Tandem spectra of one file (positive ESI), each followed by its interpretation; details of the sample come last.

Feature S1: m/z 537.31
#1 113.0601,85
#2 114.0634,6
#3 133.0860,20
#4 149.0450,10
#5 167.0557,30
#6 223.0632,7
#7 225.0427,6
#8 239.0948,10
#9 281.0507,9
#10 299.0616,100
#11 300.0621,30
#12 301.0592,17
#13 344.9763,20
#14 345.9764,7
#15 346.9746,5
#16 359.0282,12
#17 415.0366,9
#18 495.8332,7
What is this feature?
Reads as siloxane background ion. Confidence 0.95. Eluted at 15.1 min.

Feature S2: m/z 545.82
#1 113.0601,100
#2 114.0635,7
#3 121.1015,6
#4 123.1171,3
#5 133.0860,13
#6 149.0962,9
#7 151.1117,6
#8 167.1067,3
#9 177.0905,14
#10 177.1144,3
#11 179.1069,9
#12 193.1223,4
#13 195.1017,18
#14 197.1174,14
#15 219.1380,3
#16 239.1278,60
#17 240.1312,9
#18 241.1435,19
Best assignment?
Small ions: 121.1015 C9H13+, 113.0601 C6H9O2+. No formula scored well. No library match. Eluted at 15.1 min.

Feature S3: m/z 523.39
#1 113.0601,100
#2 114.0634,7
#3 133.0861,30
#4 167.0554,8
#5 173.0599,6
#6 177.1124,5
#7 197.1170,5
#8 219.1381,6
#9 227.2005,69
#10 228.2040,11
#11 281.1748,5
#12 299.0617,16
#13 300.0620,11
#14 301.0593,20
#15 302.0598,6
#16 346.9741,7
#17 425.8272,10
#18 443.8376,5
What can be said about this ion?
Small ions: 113.0601 C6H9O2+. No formula scored well. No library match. Eluted at 15.2 min.

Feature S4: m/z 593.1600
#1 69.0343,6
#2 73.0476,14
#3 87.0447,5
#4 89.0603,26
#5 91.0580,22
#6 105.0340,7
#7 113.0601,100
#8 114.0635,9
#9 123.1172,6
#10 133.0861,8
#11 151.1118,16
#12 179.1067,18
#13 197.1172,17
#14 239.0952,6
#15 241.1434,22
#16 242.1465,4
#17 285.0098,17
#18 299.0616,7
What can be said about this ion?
Small ions: 123.1172 C9H15+, 113.0601 C6H9O2+, 89.0603 C4H9O2+, 69.0343 C4H5O+. Possible markers: 89.0603 (polyethylene glycol unit). No formula scored well. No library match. Eluted at 15.2 min.

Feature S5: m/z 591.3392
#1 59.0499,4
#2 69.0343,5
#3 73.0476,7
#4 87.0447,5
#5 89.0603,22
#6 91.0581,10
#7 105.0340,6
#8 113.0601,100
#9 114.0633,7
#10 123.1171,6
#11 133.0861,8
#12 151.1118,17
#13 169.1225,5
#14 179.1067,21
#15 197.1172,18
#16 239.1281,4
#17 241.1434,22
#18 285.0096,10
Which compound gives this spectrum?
Small ions: 123.1171 C9H15+, 113.0601 C6H9O2+, 89.0603 C4H9O2+, 69.0343 C4H5O+. Possible markers: 89.0603 (polyethylene glycol unit). No formula scored well. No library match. Eluted at 15.2 min.

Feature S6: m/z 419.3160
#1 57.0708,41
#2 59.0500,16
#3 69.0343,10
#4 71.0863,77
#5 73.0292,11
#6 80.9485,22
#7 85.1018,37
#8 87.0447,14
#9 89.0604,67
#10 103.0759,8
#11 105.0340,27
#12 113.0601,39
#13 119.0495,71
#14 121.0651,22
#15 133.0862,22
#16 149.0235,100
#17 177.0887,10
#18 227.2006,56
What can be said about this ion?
Small ions: 121.0651 C8H9O+, 113.0601 C6H9O2+, 89.0604 C4H9O2+, 87.0447 C4H7O2+, 85.1018 C6H13+, 73.0292 C3H5O2+, 71.0863 C5H11+, 59.0500 C3H7O+. Possible markers: 89.0604 (polyethylene glycol unit). No formula scored well. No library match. Eluted at 15.1 min.

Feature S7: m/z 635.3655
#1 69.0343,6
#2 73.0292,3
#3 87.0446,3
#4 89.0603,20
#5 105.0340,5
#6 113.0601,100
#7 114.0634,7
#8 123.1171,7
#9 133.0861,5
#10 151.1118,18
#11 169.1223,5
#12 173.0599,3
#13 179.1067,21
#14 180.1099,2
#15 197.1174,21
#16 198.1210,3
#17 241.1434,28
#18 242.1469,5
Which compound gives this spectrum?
Small ions: 123.1171 C9H15+, 113.0601 C6H9O2+, 89.0603 C4H9O2+, 69.0343 C4H5O+. Possible markers: 89.0603 (polyethylene glycol unit). No formula scored well. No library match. Eluted at 15.2 min.

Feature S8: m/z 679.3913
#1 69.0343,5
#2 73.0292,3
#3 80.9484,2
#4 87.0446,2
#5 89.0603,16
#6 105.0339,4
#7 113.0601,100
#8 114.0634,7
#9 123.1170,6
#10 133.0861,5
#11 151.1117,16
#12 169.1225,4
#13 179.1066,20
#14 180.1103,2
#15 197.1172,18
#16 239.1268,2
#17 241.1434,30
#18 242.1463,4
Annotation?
Small ions: 123.1170 C9H15+, 113.0601 C6H9O2+, 89.0603 C4H9O2+, 69.0343 C4H5O+. Possible markers: 89.0603 (polyethylene glycol unit). No formula scored well. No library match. Eluted at 15.1 min.

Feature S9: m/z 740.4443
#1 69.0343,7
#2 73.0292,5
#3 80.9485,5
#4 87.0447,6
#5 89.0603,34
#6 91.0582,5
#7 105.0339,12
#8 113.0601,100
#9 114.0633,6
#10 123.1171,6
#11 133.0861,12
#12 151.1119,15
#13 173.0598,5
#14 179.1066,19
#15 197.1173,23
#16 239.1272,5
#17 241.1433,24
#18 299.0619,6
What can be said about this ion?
Small ions: 123.1171 C9H15+, 113.0601 C6H9O2+, 89.0603 C4H9O2+, 87.0447 C4H7O2+, 69.0343 C4H5O+. Possible markers: 89.0603 (polyethylene glycol unit). No formula scored well. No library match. Eluted at 15.1 min.

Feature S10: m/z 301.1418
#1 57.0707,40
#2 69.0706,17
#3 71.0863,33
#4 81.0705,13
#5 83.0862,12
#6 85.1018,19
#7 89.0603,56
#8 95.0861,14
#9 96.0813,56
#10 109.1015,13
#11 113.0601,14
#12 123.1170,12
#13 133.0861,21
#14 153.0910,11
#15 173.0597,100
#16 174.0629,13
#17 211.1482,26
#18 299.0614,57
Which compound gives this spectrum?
Small ions: 113.0601 C6H9O2+, 109.1015 C8H13+, 96.0813 C6H10N+, 95.0861 C7H11+, 89.0603 C4H9O2+, 85.1018 C6H13+, 71.0863 C5H11+, 69.0706 C5H9+. Possible markers: 89.0603 (polyethylene glycol unit). No formula scored well. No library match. Eluted at 15.2 min.

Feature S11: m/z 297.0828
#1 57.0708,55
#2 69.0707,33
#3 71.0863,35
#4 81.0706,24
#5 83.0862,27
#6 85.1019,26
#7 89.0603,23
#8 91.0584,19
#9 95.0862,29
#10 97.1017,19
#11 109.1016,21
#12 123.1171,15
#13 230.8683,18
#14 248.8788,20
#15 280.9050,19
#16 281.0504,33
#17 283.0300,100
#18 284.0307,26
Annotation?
Small ions: 95.0862 C7H11+, 89.0603 C4H9O2+, 85.1019 C6H13+, 83.0862 C6H11+, 81.0706 C6H9+, 71.0863 C5H11+, 69.0707 C5H9+. Possible markers: 89.0603 (polyethylene glycol unit). No formula scored well. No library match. Eluted at 15.1 min.

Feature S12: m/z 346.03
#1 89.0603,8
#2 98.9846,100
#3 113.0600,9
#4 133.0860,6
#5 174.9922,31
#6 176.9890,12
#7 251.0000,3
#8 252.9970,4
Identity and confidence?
Small ions: 113.0600 C6H9O2+, 89.0603 C4H9O2+. No formula scored well. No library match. Eluted at 15.1 min.

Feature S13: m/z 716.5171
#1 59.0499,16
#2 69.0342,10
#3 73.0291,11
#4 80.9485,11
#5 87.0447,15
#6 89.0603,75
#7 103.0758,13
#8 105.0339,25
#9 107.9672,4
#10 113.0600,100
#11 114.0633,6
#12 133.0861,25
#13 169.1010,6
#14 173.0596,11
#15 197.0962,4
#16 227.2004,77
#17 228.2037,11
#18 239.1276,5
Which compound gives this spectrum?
Small ions: 113.0600 C6H9O2+, 103.0758 C5H11O2+, 89.0603 C4H9O2+, 87.0447 C4H7O2+, 73.0291 C3H5O2+, 69.0342 C4H5O+, 59.0499 C3H7O+. Possible markers: 89.0603 (polyethylene glycol unit). No formula scored well. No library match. Eluted at 15.1 min.

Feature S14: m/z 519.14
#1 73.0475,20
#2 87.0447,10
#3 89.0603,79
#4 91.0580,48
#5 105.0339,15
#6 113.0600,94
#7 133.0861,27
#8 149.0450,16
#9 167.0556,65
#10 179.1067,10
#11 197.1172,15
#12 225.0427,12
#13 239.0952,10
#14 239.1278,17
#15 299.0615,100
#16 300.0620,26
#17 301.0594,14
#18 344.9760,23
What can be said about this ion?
Reads as metal adduct ion. Confidence 0.79. Eluted at 15.2 min.

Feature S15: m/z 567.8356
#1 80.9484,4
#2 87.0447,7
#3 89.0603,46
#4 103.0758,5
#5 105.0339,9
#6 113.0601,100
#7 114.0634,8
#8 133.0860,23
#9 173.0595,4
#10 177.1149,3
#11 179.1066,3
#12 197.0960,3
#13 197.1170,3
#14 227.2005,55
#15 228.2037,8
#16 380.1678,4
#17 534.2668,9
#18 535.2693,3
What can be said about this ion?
Small ions: 113.0601 C6H9O2+, 103.0758 C5H11O2+, 89.0603 C4H9O2+, 87.0447 C4H7O2+. Possible markers: 89.0603 (polyethylene glycol unit). No formula scored well. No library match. Eluted at 15.1 min.

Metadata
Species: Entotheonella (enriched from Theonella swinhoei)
MS platform: Q Exactive
Study: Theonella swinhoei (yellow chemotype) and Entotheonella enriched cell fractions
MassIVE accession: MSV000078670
